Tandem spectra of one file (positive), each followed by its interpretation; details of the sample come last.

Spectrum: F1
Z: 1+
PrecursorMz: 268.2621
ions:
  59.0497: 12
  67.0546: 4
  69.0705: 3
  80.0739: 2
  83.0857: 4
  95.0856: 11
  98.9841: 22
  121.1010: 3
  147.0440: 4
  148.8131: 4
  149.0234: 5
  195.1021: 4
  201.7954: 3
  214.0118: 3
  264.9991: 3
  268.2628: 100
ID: Tentative composition C17H34NO+. Retention 519 s.

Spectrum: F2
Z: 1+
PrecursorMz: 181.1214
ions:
  55.0550: 14  # C4H7+
  57.0705: 17  # C4H9+
  83.0855: 6  # C6H11+ (loss of C5H6O2)
  89.0599: 67
  93.0699: 7  # C7H9+ (loss of C4H8O2)
  95.0855: 6  # C7H11+ (loss of C4H6O2)
  98.9613: 22
  105.0334: 9
  107.0702: 33
  107.0853: 10  # C8H11+ (loss of C3H6O2)
  111.9685: 15
  112.9666: 10
  116.9717: 25
  121.1009: 11  # C9H13+ (loss of C2H4O2)
  123.0803: 14  # C8H11O+ (loss of C3H6O)
  135.1164: 17  # C10H15+ (loss of CH2O2)
  139.9873: 14
  140.9612: 6
  145.1005: 7  # C11H13+ (loss of 2 H2O)
  163.1110: 17  # C11H15O+ (loss of H2O)
  163.1325: 20
  181.1216: 100  # C11H17O2+ (precursor)
ID: Likely formula C11H16O2 ([M+H]+, ion C11H17O2+). Retention 521 s.
Possible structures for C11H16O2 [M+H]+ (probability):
- 6% Dihydroactinidiolide, CC1(C)CCCC2(C)OC(=O)C=C12
- 5% CC1=C(C)C2(C)CC(=O)OC2(C)C1
- 89% other

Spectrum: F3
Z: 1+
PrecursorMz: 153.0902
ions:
  59.0497: 16  # C3H7O+ (loss of C6H6O)
  73.0653: 100  # C4H9O+ (loss of C5H4O)
  74.0686: 15
  83.0494: 7  # C5H7O+ (loss of C4H6O)
  89.0024: 14
  89.0600: 44
  93.0701: 31  # C7H9+ (loss of C2H4O2)
  95.0495: 14  # C6H7O+ (loss of C3H6O)
  95.0858: 15  # C7H11+ (loss of C2H2O2)
  97.0651: 13  # C6H9O+ (loss of C3H4O)
  107.0857: 30  # C8H11+ (loss of CH2O2)
  109.1014: 18  # C8H13+ (loss of CO2)
  111.0440: 43  # C6H7O2+ (loss of C3H6)
  111.0806: 21  # C7H11O+ (loss of C2H2O)
  111.9686: 18
  117.0910: 17
  125.0595: 34  # C7H9O2+ (loss of C2H4)
  135.0803: 12  # C9H11O+ (loss of H2O)
  135.1012: 27
  135.1165: 11
  136.1047: 12
  153.0906: 20  # C9H13O2+ (precursor)
ID: Likely formula C9H12O2 ([M+H]+, ion C9H13O2+). Retention 521 s.

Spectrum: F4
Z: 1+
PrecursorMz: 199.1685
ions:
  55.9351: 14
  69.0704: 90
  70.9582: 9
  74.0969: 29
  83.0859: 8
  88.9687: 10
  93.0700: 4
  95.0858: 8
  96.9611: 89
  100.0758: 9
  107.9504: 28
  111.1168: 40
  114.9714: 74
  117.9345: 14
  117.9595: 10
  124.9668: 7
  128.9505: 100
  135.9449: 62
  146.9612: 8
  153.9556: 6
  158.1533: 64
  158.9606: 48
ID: Likely formula C12H22O2 ([M+H]+, ion C12H23O2+). Much of the strong signal is not assigned to this ion. Retention 522 s.

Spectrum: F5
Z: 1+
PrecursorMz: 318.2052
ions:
  75.0266: 3
  101.0598: 9  # C5H9O2+
  107.0491: 100  # C7H7O+
  111.0442: 14  # C6H7O2+
  123.1166: 3
  129.0542: 3
  133.0643: 4  # C9H9O+
  135.1164: 5  # C10H15+
  143.9695: 5
  147.1162: 3
  148.8182: 4
  153.1271: 4  # C10H17O+
  157.0487: 3
  161.9797: 15
  189.1271: 15  # C13H17O+
  190.9281: 3
  208.9393: 15
  209.9465: 5
  255.2104: 9
  273.2204: 10
  283.1683: 4
  288.8567: 3
ID: [M+NH4]+ of C19H24O3; best candidate, uncertain: Centrolobol, Oc1ccc(CCCCC(O)CCc2ccc(O)cc2)cc1. Retention 522 s.
Possible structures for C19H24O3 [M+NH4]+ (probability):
- 64% Centrolobol, Oc1ccc(CCCCC(O)CCc2ccc(O)cc2)cc1
- 36% other

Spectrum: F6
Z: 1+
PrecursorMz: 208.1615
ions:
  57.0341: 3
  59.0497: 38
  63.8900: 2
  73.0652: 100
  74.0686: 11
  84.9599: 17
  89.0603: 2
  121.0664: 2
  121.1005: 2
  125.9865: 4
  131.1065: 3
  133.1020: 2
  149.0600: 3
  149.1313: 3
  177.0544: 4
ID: Likely formula C10H22O4 ([M+H]+, ion C10H23O4+). Class: Organooxygen compounds. What was isolated is the M+1 isotope of that ion. Retention 522 s.

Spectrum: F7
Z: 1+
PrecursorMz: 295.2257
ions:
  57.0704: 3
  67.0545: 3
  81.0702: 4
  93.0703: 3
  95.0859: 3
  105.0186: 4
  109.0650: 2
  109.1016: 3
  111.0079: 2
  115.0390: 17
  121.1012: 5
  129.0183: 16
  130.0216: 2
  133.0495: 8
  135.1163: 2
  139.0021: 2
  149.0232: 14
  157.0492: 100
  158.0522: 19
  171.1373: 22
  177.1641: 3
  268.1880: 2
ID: The ion is C18H31O3+. A better scan would help confirm this. Much of the strong signal is not assigned to this ion. Retention 523 s.

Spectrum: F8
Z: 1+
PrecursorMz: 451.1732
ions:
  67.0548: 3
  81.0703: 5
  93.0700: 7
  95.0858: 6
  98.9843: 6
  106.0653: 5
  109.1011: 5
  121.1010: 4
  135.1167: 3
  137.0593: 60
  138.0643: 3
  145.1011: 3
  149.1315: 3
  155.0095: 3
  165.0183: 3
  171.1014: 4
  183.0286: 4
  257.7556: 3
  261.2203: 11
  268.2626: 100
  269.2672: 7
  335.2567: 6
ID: The ion is C26H27O7+. A better scan would help confirm this. Much of the strong signal is not assigned to this ion. Retention 524 s.

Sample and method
Organisms in the study include: Bacteria, Fungi
Mass spectrometer: Q Exactive Plus
Sample: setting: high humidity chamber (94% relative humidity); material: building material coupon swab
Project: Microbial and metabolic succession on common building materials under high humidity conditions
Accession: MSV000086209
